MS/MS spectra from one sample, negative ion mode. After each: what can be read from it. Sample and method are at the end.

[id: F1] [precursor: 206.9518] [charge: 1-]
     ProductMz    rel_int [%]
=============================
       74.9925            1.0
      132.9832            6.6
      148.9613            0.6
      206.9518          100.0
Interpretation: Likely inorganic or metal-containing ion. This scan alone may not settle the call. Estimated probability 0.78. RT 806 s. CE 35.

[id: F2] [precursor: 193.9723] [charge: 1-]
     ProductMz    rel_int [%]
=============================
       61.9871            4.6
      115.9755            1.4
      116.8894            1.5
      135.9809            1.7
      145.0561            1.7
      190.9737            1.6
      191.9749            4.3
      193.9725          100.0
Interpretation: Likely inorganic or metal-containing ion. Estimated probability 0.80. RT 810 s. CE 35.

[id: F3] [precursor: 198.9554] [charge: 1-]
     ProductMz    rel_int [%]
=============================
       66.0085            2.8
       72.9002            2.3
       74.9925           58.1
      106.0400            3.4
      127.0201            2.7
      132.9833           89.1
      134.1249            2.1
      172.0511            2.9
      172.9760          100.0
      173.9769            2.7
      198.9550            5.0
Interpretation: Likely inorganic or metal-containing ion. Estimated probability 0.80. RT 815 s. CE 35.

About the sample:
MS platform: Q Exactive
Dose: 90 nM
Material: marine particulate matter on filter
Latitude and longitude as deposited: 48.15 N, 123.01 W
Treatment: 13C7,15N-labelled homarine
Method: HILIC negative mode DDA
Setting: Puget Sound seawater, 8 m depth, summer
Time: 0 hours
Data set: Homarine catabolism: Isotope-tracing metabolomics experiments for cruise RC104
